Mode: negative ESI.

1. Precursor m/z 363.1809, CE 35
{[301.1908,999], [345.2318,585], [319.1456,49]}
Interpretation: Ion formula probably C20H27O6-. A better scan would help confirm this. Some main peaks are unassigned, so the spectrum may be mixed. tR 3901 s.

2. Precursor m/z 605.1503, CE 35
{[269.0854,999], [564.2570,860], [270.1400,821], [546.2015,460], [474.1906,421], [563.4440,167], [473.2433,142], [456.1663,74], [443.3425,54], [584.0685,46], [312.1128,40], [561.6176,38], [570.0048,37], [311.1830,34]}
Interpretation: Ion formula probably C28H29O15-. Some main peaks are unassigned, so the spectrum may be mixed. tR 3894 s.

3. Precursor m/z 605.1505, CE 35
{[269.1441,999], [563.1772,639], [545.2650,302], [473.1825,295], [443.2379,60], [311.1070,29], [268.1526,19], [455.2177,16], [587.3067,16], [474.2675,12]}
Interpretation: Ion formula probably C28H29O15-. A better scan would help confirm this. Some main peaks are unassigned, so the spectrum may be mixed. tR 3874 s.

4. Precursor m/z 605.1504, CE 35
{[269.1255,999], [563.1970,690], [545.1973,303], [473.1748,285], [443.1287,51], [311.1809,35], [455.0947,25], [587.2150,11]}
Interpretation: Ion formula probably C28H29O15-. A better scan would help confirm this. Some main peaks are unassigned, so the spectrum may be mixed. tR 3897 s.

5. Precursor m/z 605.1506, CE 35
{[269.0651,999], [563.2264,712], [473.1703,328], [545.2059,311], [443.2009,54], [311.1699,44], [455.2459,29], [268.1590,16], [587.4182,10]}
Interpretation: Ion formula probably C28H29O15-. A better scan would help confirm this. Some main peaks are unassigned, so the spectrum may be mixed. tR 3844 s.

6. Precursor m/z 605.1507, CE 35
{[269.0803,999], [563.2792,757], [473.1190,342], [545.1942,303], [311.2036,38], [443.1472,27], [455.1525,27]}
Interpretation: Ion formula probably C28H29O15-. A better scan would help confirm this. Some main peaks are unassigned, so the spectrum may be mixed. tR 3842 s.

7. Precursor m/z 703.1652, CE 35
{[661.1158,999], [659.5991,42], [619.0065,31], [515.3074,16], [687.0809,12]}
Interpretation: Candidate ion formulas, none certain: C29H36O18P-, score 0.30. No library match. tR 3878 s.

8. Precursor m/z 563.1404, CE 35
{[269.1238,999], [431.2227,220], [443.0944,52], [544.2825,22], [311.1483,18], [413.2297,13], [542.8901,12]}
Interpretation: Ion formula probably C26H27O14-. A better scan would help confirm this. tR 3883 s.

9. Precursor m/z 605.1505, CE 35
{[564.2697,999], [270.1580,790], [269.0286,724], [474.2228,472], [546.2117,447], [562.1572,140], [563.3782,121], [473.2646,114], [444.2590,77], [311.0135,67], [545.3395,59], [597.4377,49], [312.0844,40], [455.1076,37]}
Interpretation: Ion formula probably C28H29O15-. A better scan would help confirm this. Some main peaks are unassigned, so the spectrum may be mixed. tR 3900 s.

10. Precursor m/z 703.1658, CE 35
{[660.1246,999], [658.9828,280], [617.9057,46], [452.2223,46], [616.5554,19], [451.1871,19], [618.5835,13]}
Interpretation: Candidate ion formulas, none certain: C28H32FN2O18-, score 0.64; C28H35N2O17S-, score 0.36. The first would be C28H33FN2O18 as [M-H]-. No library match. tR 3863 s.

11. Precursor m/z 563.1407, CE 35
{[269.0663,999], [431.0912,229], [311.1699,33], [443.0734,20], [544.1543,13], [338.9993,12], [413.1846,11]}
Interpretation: Ion formula probably C26H27O14-. A better scan would help confirm this. tR 3881 s.
Possible structures for C26H28O14 [M-H]- (probability): Apiin, O=c1cc(-c2ccc(O)cc2)oc2cc(OC3OC(CO)C(O)C(O)C3OC3OCC(O)(CO)C3O)cc(O)c12, p=16%; Schaftoside, O=c1cc(-c2ccc(O)cc2)oc2c(C3OCC(O)C(O)C3O)c(O)c(C3OC(CO)C(O)C(O)C3O)c(O)c12, p=4%; not listed, p=80%
Assigned peaks: 269.0663: C12H13O7-

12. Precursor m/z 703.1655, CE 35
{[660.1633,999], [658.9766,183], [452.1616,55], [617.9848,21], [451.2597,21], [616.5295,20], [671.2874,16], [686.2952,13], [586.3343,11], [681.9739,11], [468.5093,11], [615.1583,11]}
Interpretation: Candidate ion formulas, none certain: C28H35N2O17S-, score 0.32. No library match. tR 3892 s.

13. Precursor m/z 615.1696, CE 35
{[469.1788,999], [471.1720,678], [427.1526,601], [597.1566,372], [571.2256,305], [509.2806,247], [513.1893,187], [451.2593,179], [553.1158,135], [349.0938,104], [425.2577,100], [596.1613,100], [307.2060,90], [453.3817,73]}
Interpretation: Candidate ion formulas, none certain: C32H25F2N4O7-, score 0.50; C28H35BrF3N2O5-, score 0.50. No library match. tR 3827 s.

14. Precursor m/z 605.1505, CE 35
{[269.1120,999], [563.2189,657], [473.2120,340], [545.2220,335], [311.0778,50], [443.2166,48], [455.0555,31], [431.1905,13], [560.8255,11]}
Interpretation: Ion formula probably C28H29O15-. A better scan would help confirm this. Some main peaks are unassigned, so the spectrum may be mixed. tR 3872 s.

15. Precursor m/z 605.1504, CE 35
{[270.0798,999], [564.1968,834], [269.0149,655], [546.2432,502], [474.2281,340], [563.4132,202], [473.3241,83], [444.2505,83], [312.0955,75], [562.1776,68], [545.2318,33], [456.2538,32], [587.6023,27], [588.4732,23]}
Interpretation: Ion formula probably C28H29O15-. A better scan would help confirm this. Some main peaks are unassigned, so the spectrum may be mixed. tR 3898 s.

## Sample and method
Listed for the study as a whole: Petroselinum crispum, blank sample
Instrument: LTQ-FT (Thermo Fisher Scientific)
This injection: tissue: shoot; treatment: greenhouse grown; cultivar: Paramount
Data set: LC-MS analysis of parsley
